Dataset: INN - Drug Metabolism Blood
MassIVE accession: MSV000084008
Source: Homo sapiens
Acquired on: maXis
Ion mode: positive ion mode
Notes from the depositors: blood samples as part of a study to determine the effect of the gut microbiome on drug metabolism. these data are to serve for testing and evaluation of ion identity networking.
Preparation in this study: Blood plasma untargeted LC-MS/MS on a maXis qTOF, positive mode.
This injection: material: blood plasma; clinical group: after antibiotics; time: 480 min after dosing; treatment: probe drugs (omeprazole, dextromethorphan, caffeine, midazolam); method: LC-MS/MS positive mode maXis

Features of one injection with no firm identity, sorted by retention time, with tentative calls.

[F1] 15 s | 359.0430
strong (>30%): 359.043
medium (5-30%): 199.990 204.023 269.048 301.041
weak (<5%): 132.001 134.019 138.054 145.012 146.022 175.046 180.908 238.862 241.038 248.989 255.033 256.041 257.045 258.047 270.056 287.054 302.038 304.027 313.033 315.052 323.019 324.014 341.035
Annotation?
Mass differences fit H2O to 341.035, CO2 to 315.052. No confident formula. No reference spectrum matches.

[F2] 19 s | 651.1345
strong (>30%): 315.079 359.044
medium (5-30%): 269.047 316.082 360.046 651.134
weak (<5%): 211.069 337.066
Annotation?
Tentative formulas, best first: C25H32O18P+ 0.19. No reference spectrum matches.

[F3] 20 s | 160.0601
strong (>30%): 132.065 [C5H10NO3+] 160.060 [C6H10NO4+ precursor]
medium (5-30%): 86.059 [C4H8NO+] 88.038 [C3H6NO2+] 114.054 [C5H8NO2+]
weak (<5%): 104.066 104.075 129.061 131.012 134.026
What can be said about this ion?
Ion formula probably C6H10NO4+. A better scan would help confirm this.

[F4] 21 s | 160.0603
strong (>30%): 132.066 [C5H10NO3+] 160.061 [C6H10NO4+ precursor]
medium (5-30%): 88.039 [C3H6NO2+] 114.054 [C5H8NO2+]
weak (<5%): 76.038 102.054 [C4H8NO2+] 104.070 105.072 114.019 126.164
Identity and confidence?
Ion formula probably C6H10NO4+. A better scan would help confirm this.

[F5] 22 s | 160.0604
strong (>30%): 132.065 [C5H10NO3+] 160.061 [C6H10NO4+ precursor]
medium (5-30%): 86.060 [C4H8NO+] 88.040 [C3H6NO2+] 101.048 114.055 [C5H8NO2+]
weak (<5%): 98.064 102.052 104.071 [C4H10NO2+] 115.060 127.940
Best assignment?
Composition C6H10NO4+; not identified further. A better scan would help confirm this.

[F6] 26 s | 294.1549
strong (>30%): 160.060 [C6H10NO4+]
medium (5-30%): 132.065 [C5H10NO3+] 161.064
weak (<5%): 114.054 247.093 276.144
Annotation?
Likely formula C12H23NO7 ([M+H]+, ion C12H24NO7+).

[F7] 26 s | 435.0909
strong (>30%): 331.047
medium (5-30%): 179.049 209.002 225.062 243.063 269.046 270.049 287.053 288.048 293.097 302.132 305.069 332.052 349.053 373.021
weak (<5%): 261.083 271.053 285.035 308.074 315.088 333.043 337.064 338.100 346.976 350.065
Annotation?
Tentative formulas, best first: C12H25N2O11P2+ 0.08. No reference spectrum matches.

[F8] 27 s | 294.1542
strong (>30%): 160.060 [C6H10NO4+]
medium (5-30%): 132.065 [C5H10NO3+] 161.063
weak (<5%): 247.092 276.144 [C12H22NO6+]
Identity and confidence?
Likely formula C12H23NO7 ([M+H]+, ion C12H24NO7+). Class: Carboxylic acids and derivatives.

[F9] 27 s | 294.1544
strong (>30%): 160.060 [C6H10NO4+]
medium (5-30%): 132.065 [C5H10NO3+] 161.063 276.145 [C12H22NO6+]
weak (<5%): 114.054 247.093
Annotation?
Likely formula C12H23NO7 ([M+H]+, ion C12H24NO7+).

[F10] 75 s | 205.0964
strong (>30%): 188.071 [C11H10NO2+]
medium (5-30%): 118.063 146.060 [C9H8NO+] 159.089 189.073 205.095 [C11H13N2O2+ precursor]
weak (<5%): 117.055 144.080 [C10H10N+] 170.057
What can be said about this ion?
[M+H]+ of C11H12N2O2, probably Tryptophan, NC(Cc1c[nH]c2ccccc12)C(=O)O. Class: Indoles and derivatives.
Possible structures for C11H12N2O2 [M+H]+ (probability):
  Tryptophan, NC(Cc1c[nH]c2ccccc12)C(=O)O (0.84)
  none of these (0.16)

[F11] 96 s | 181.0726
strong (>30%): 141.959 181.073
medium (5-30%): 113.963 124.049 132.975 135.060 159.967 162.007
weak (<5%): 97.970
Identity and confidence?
Composition C7H9N4O2+; not identified further. A better scan would help confirm this.

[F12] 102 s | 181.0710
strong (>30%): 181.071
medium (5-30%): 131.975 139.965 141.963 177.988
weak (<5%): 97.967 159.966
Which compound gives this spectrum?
Composition C7H9N4O2+; not identified further. A better scan would help confirm this.

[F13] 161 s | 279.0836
strong (>30%): 261.072 [C12H14NaO5+] 279.084 [C12H16NaO6+ precursor]
medium (5-30%): 117.068 180.023 189.050 197.006 222.993 240.242 269.324
weak (<5%): 193.082 [C9H14NaO3+] 236.260 253.097 261.031 271.316
Annotation?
Ion formula probably C12H16NaO6+. A better scan would help confirm this.

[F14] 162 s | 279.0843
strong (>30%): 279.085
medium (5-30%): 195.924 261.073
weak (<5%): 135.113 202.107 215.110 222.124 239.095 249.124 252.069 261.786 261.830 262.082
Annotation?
Ion formula probably C12H16NaO6+. A better scan would help confirm this.

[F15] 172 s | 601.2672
strong (>30%): 255.112 [C15H15N2O2+] 300.148 [C20H18N3+] 301.115 601.264 [C33H37N4O7+ precursor]
medium (5-30%): 138.106 172.923 179.091 186.077 [C8H12NO4+] 225.103 [C14H13N2O+] 227.114 251.122 [C9H19N2O6+] 256.115 283.107 285.128 [C21H17O+] 299.132 301.155 [C17H21N2O3+] 302.099 313.161 [C23H21O+] 378.050 398.019 411.158 419.062 [C20H11N4O7+] 440.980 505.221 509.267 547.431 560.867 583.259 [C33H35N4O6+]
What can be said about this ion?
Ion formula probably C33H37N4O7+.

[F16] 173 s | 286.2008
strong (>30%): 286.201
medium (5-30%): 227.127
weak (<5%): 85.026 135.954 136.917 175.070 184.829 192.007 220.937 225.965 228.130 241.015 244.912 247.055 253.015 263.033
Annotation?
Ion formula probably C15H28NO4+.

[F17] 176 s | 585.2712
strong (>30%): 299.135 [C12H19N4O5+] 585.271 [C33H37N4O6+ precursor]
medium (5-30%): 173.075 203.086 [C16H11+] 210.135 [C8H20NO5+] 214.111 218.085 224.105 271.104 [C10H15N4O5+] 285.123 [C16H17N2O3+] 286.139 [C12H20N3O5+] 287.134 [C11H19N4O5+] 298.162 299.051 301.161 [C22H21O+] 303.101 345.146 349.177 351.079 464.183 495.225 504.906 523.239 [C31H31N4O4+] 526.516 550.218 567.031 568.231 569.244 [C32H33N4O6+]
Which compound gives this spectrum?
Ion formula probably C33H37N4O6+. A better scan would help confirm this.

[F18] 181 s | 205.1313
strong (>30%): 205.132 [C10H18N2NaO+ precursor]
medium (5-30%): 90.047 163.118 178.120 [C9H17NNaO+] 196.130
Identity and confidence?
Composition C10H18N2NaO+; not identified further. A better scan would help confirm this.

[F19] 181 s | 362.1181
strong (>30%): 149.071 [C8H9N2O+ (*c1nc2ccc(OC)cc2[nH]1)] 362.116 [C17H20N3O4S+ precursor]
medium (5-30%): 150.090 [C9H12NO+ (*Cc1ncc(C)c(OC)c1C)] 151.097 168.101 [C9H14NO2+] 169.104 196.030 214.046 298.153 [C17H20N3O2+]
weak (<5%): 98.983 134.045 [C4H8NO4+] 162.025 194.968 195.022 215.058 225.083 240.110 242.105 244.852 268.104 278.026 [C11H8N3O4S+] 278.998 280.952 284.131 [C17H18NO3+] 299.120 316.892 344.096 350.924
Best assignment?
[M+H]+ of C17H19N3O4S, probably Omeprazole sulfone, COc1ccc2nc(S(=O)(=O)Cc3ncc(C)c(OC)c3C)[nH]c2c1. Class: Benzimidazoles.
Possible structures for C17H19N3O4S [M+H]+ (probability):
  Omeprazole sulfone, COc1ccc2nc(S(=O)(=O)Cc3ncc(C)c(OC)c3C)[nH]c2c1 (0.78)
  COc1c(C)cnc(CS(=O)(=O)c2nc3ccccc3n2OC)c1C (0.05)
  5-hydroxyomeprazole, COc1ccc2nc([S+]([O-])Cc3ncc(CO)c(OC)c3C)[nH]c2c1 (0.05)
  COc1ccc2nc([S+]([O-])Cc3c(C)c(OC)c(C)c[n+]3[O-])[nH]c2c1 (0.04)
  COc1ccc2[nH]c(S(=O)Cc3ncc(C)c(OC)c3C)nc2c1O (0.03)
  none of these (0.05)
